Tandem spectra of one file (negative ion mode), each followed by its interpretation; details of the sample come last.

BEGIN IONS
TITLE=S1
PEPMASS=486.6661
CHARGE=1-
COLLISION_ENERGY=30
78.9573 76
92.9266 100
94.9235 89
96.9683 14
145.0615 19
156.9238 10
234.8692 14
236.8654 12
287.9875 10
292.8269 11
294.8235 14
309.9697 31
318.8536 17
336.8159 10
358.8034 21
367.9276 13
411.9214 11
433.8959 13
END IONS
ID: Likely inorganic or metal-containing ion. (p = 0.65). Retention 1.2 min.

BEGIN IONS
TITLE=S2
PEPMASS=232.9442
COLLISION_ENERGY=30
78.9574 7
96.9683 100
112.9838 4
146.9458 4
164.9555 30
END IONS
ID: Likely inorganic or metal-containing ion. (p = 0.80). Retention 1.1 min.

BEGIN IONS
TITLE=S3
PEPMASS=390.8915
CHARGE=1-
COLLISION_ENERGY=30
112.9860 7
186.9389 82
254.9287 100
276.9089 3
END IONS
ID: Likely inorganic or metal-containing ion. (p = 0.65). Retention 1.1 min.

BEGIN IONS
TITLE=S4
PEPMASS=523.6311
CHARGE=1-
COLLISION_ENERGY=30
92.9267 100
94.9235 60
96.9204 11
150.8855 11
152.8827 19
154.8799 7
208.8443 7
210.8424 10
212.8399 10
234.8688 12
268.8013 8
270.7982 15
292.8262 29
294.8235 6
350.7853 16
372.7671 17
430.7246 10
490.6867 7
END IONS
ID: Likely inorganic or metal-containing ion. (p = 0.80). Retention 1.1 min.

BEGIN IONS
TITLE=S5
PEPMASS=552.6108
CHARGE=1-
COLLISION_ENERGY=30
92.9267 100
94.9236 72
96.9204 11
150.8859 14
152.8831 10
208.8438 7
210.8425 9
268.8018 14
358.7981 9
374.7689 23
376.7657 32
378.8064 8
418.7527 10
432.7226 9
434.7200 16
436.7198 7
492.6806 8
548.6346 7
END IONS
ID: Likely inorganic or metal-containing ion. (p = 0.80). Retention 1.2 min.

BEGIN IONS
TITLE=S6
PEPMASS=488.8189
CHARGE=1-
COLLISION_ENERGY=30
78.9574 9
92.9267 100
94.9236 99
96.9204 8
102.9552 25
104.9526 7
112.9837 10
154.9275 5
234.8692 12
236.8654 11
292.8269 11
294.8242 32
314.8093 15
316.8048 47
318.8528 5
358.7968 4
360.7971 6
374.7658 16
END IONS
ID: Likely inorganic or metal-containing ion. (p = 0.65). Retention 1.1 min.

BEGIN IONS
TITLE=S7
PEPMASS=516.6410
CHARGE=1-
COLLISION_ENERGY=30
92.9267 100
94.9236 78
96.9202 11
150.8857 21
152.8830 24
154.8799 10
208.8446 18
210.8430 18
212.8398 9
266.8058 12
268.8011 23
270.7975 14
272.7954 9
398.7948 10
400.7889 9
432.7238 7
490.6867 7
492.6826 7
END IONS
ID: Likely inorganic or metal-containing ion. (p = 0.80). Retention 1.1 min.

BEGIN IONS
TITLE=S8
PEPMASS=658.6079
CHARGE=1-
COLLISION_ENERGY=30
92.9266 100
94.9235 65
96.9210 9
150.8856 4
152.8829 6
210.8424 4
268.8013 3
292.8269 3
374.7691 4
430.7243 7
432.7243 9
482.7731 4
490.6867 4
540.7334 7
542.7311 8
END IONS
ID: Likely inorganic or metal-containing ion. (p = 0.65). Retention 1.1 min.

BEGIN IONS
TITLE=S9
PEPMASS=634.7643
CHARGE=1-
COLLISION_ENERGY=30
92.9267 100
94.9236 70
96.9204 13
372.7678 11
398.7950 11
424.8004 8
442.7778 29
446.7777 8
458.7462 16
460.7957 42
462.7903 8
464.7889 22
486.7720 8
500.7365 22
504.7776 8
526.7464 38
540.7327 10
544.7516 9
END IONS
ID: Likely inorganic or metal-containing ion. (p = 0.80). Retention 1.1 min.

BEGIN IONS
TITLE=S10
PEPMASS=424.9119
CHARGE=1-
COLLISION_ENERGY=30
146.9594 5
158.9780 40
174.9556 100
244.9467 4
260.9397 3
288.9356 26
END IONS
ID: Likely inorganic or metal-containing ion. (p = 0.80). Retention 1.0 min.

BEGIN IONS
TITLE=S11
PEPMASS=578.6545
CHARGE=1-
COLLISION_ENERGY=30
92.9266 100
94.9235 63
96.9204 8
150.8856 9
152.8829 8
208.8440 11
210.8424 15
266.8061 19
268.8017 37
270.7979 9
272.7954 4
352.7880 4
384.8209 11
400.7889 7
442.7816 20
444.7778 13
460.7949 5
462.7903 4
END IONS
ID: Likely inorganic or metal-containing ion. (p = 0.65). Retention 1.1 min.

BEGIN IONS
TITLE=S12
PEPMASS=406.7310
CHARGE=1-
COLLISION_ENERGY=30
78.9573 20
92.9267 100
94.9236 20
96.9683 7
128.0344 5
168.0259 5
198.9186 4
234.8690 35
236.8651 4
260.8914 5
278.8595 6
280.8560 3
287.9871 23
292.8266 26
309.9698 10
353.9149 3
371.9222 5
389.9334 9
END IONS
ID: Likely inorganic or metal-containing ion. (p = 0.80). Retention 1.2 min.

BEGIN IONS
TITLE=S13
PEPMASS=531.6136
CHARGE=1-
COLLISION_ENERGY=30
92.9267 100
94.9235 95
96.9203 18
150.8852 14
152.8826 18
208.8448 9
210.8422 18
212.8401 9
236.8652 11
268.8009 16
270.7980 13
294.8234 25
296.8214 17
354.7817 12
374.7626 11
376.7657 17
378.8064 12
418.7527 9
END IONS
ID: Likely inorganic or metal-containing ion. (p = 0.80). Retention 1.2 min.

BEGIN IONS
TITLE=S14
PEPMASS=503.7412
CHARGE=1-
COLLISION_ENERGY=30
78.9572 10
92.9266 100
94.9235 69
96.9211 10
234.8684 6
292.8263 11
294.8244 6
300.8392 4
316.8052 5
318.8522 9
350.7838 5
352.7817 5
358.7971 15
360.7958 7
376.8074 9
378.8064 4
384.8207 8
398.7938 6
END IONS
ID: Likely inorganic or metal-containing ion. (p = 0.80). Retention 1.1 min.

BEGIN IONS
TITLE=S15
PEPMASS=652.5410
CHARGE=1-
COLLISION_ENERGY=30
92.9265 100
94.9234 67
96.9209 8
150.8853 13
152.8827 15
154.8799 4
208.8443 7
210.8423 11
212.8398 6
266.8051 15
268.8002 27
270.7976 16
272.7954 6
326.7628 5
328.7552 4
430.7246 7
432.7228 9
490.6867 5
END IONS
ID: Likely inorganic or metal-containing ion. (p = 0.80). Retention 1.2 min.

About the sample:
Organism or sample type: Homo sapiens
Instrument: Agilent 6545 QTOF
Preparation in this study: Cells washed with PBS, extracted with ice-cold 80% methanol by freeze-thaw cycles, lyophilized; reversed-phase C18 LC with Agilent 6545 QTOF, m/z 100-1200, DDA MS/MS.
Sample metadata: material: breast cancer cells; genotype: KDM2B knockdown (shKDM2B); strain: MDA-MB-231; extract: 80% methanol; chromatography: Reversed phase; Agilent InfityLab Poroshell 120 SB-C18 (100 x 2.1mm, 2.7um)
Title: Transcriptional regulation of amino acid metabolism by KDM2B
